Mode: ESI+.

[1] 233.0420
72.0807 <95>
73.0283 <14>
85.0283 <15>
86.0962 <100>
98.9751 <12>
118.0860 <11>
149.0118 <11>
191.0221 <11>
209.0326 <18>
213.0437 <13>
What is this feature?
Small ions: 85.0283 C4H5O2+, 73.0283 C3H5O2+, 72.0807 C4H10N+. Formula: undetermined. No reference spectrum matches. Retention 0.3 min.

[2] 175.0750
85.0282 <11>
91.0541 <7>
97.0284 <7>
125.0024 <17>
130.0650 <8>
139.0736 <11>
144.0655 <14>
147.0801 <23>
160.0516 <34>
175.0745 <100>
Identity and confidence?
Precursor loses CO to 147.0801, C6H6 to 97.0284. Small ions: 130.0650 C9H8N+, 97.0284 C5H5O2+, 91.0541 C7H7+. Formula: undetermined. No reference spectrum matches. Retention 0.5 min.

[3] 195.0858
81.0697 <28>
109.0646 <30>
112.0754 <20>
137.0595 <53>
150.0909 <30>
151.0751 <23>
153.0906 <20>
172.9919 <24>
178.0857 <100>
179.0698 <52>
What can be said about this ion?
Ion C7H15O6+, likely [M+H]+ of C7H14O6; structure open. Much of the strong signal is not assigned to this ion. Retention 0.4 min.

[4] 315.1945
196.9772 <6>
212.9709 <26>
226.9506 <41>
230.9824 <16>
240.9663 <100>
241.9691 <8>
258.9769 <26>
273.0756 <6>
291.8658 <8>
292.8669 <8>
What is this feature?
Ion formula probably C20H27O3+. Much of the strong signal is not assigned to this ion. Retention 0.2 min.

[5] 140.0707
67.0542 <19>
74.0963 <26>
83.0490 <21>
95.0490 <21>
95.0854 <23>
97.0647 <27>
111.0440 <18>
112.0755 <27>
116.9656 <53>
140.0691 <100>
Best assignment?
Precursor loses CO to 112.0755, HNCO to 97.0647, CH3NO to 95.0490. Composition C7H10NO2+; not identified further. (p = 0.94). Retention 0.7 min.

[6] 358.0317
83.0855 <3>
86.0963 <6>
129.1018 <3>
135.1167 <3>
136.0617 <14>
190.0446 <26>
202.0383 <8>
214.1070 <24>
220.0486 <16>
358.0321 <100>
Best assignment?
Small ions: 136.0617 C5H6N5+, 135.1167 C10H15+, 129.1018 C6H13N2O+, 86.0963 C5H12N+, 83.0855 C6H11+. Formula: undetermined. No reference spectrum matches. Retention 0.8 min.

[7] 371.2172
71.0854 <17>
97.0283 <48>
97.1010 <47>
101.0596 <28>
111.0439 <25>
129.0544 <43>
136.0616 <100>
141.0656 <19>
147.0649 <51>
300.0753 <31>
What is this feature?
Small ions: 147.0649 C6H11O4+, 141.0656 C6H9N2O2+, 136.0616 C5H6N5+, 129.0544 C6H9O3+, 111.0439 C6H7O2+, 101.0596 C5H9O2+, 97.1010 C7H13+, 97.0283 C5H5O2+. Formula: undetermined. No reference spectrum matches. Retention 0.4 min.

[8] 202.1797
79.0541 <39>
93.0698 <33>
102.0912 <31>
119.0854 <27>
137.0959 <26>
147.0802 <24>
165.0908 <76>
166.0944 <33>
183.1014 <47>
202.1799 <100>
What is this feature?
Ion formula probably C11H24NO2+. Retention 0.8 min.

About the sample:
Sample origin: Alternaria
MS platform: Q Exactive
Preparation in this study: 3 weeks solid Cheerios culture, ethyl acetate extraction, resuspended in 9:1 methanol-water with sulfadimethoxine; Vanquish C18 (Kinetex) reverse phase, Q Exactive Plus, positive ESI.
Time: 3 weeks
Extract: ethyl acetate
Method: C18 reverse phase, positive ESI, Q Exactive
Material: fungal culture extract
Title: Chemical and Genetic Fungal Diversity
